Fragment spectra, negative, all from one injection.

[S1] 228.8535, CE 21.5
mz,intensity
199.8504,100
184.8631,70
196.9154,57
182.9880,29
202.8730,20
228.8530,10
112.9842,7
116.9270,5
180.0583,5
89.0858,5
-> Likely inorganic or metal-containing ion. Confidence 0.80. The spectrum may be mixed. tR 0.1 min.

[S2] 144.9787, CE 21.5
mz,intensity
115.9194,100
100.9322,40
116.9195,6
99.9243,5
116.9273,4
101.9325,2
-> Likely inorganic or metal-containing ion. Confidence 0.80. The spectrum may be mixed. tR 0.1 min.

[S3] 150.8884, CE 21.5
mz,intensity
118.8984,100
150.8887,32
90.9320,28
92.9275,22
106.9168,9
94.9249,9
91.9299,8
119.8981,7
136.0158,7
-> Likely inorganic or metal-containing ion. Confidence 0.80. tR 0.1 min.

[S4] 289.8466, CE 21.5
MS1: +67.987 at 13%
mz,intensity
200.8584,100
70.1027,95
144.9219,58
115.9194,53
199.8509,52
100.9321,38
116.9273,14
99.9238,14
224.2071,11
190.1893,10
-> Likely inorganic or metal-containing ion. Confidence 0.80. tR 0.1 min.

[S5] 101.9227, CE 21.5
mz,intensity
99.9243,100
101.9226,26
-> Likely inorganic or metal-containing ion. This scan alone may not settle the call. Confidence 0.78. The spectrum may be mixed. tR 0.1 min.

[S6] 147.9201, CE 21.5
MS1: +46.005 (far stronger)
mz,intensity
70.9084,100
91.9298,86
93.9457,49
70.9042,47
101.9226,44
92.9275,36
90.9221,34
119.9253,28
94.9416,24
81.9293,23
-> Likely inorganic or metal-containing ion. This scan alone may not settle the call. Confidence 0.78. tR 0.1 min.

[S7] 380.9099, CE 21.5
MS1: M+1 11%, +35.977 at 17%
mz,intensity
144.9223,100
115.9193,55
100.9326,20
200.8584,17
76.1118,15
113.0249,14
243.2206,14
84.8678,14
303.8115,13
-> Likely inorganic or metal-containing ion. Confidence 0.80. tR 0.1 min.

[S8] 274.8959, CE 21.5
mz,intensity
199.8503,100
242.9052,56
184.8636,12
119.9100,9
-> Likely inorganic or metal-containing ion. Confidence 0.80. tR 0.1 min.

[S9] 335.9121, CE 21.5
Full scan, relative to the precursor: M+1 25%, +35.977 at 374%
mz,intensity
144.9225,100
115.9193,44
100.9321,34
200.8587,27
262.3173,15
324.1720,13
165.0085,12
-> Likely inorganic or metal-containing ion. Confidence 0.80. tR 0.1 min.

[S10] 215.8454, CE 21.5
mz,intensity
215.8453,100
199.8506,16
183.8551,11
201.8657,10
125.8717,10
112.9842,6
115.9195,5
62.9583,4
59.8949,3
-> Likely inorganic or metal-containing ion. Confidence 0.80. tR 0.1 min.

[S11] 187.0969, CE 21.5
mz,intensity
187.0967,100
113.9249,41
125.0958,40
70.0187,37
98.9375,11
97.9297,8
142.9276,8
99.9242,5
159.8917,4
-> Tentative composition C9H15O4-. This scan alone may not settle the call. tR 0.1 min.

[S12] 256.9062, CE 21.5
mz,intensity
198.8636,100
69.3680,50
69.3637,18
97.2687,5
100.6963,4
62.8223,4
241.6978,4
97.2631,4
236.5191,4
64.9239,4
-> Likely inorganic or metal-containing ion. This scan alone may not settle the call. Confidence 0.78. tR 0.1 min.

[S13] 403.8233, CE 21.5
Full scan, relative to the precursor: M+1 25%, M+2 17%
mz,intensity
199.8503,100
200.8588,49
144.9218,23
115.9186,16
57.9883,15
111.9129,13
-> Likely inorganic or metal-containing ion. This scan alone may not settle the call. Confidence 0.78. tR 0.1 min.

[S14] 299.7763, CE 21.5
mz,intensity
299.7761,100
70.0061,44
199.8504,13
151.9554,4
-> Likely inorganic or metal-containing ion. This scan alone may not settle the call. Confidence 0.78. tR 0.2 min.

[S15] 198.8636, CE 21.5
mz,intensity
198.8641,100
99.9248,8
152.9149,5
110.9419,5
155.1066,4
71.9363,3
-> Likely inorganic or metal-containing ion. Confidence 0.80. The spectrum may be mixed. tR 0.2 min.

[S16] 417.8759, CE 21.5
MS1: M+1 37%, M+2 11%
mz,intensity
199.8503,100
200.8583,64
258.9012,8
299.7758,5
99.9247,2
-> Likely inorganic or metal-containing ion. Confidence 0.80. tR 0.2 min.

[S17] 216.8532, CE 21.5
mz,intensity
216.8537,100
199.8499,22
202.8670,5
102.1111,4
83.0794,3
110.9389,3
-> Likely inorganic or metal-containing ion. Confidence 0.65. tR 0.3 min.

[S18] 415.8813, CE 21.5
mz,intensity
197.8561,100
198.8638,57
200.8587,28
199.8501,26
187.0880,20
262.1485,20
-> Likely inorganic or metal-containing ion. Confidence 0.80. tR 0.3 min.

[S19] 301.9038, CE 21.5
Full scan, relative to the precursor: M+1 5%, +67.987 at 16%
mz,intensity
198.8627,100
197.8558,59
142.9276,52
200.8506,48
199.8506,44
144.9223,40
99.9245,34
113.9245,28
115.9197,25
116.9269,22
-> Likely inorganic or metal-containing ion. Confidence 0.80. tR 0.3 min.

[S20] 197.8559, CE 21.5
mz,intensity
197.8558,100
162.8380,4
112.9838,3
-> Likely inorganic or metal-containing ion. This scan alone may not settle the call. Confidence 0.78. tR 0.3 min.

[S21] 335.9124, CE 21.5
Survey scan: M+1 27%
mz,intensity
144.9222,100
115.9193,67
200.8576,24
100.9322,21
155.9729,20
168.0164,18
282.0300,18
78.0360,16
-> Likely inorganic or metal-containing ion. Confidence 0.80. tR 0.5 min.

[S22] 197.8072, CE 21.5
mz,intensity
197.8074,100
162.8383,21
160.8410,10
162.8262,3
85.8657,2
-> Likely inorganic or metal-containing ion. Confidence 0.80. tR 0.6 min.

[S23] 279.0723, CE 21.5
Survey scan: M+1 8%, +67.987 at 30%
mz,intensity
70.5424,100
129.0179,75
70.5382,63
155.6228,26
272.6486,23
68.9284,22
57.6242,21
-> Composition C10H15O9-; not identified further. This scan alone may not settle the call. Some main peaks are unassigned, so the spectrum may be mixed. tR 0.6 min.

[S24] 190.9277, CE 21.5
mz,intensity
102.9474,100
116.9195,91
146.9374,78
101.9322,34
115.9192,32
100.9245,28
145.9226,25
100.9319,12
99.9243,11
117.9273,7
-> Likely inorganic or metal-containing ion. Confidence 0.80. The spectrum may be mixed. tR 0.6 min.

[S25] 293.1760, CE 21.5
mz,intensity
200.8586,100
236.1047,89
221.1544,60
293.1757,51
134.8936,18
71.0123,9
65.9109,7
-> C17H25O4-; most likely C17H26O4 as [M-H]-. No structure assigned. Confidence 0.97. The spectrum may be mixed. tR 0.7 min.
Fragment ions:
  221.1544 C14H21O2-
  236.1047 C13H16O4-•
  293.1757 C17H25O4- (precursor)

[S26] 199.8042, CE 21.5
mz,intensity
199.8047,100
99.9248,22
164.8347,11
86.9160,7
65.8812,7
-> Likely inorganic or metal-containing ion. Confidence 0.65. The spectrum may be mixed. tR 0.7 min.

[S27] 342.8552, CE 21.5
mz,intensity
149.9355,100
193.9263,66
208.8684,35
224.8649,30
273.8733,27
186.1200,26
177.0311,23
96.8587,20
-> Likely inorganic or metal-containing ion. This scan alone may not settle the call. Confidence 0.78. tR 0.7 min.

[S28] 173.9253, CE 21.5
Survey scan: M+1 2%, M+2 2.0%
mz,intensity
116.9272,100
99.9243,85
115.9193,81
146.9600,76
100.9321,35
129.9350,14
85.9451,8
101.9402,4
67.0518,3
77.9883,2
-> Likely inorganic or metal-containing ion. Confidence 0.80. tR 0.8 min.

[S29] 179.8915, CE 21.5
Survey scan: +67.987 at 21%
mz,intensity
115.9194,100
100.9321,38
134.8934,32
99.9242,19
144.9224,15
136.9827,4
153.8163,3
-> Likely inorganic or metal-containing ion. Confidence 0.80. tR 0.8 min.

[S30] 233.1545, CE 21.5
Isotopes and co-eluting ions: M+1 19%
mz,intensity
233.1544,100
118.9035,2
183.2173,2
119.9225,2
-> Tentative composition C15H21O2-. tR 0.8 min.

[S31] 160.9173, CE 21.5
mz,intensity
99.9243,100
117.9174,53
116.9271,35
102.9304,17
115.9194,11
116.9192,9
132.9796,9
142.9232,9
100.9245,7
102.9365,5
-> Likely inorganic or metal-containing ion. Confidence 0.80. The spectrum may be mixed. tR 0.8 min.

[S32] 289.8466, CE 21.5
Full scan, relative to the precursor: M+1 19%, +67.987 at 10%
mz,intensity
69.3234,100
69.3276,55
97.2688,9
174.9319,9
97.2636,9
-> Likely inorganic or metal-containing ion. This scan alone may not settle the call. Confidence 0.78. tR 0.8 min.

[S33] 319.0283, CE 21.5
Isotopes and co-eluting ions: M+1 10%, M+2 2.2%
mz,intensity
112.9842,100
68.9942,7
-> Tentative composition C9H12NaO11-. This ion alone may not settle the call. tR 0.8 min.

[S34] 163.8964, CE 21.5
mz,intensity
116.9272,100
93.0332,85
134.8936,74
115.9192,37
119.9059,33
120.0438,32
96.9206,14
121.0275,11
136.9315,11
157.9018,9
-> Likely inorganic or metal-containing ion. Confidence 0.80. The spectrum may be mixed. tR 0.9 min.

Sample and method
Species: Solanum lycopersicum
Instrument: Thermo Q Exactive Plus Orbitrap
Extract: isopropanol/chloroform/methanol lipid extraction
Treatment: hypoxia (48 h waterlogging)
Strain: Moneymaker
Material: roots
Method: C30 reversed phase, negative mode
Dataset: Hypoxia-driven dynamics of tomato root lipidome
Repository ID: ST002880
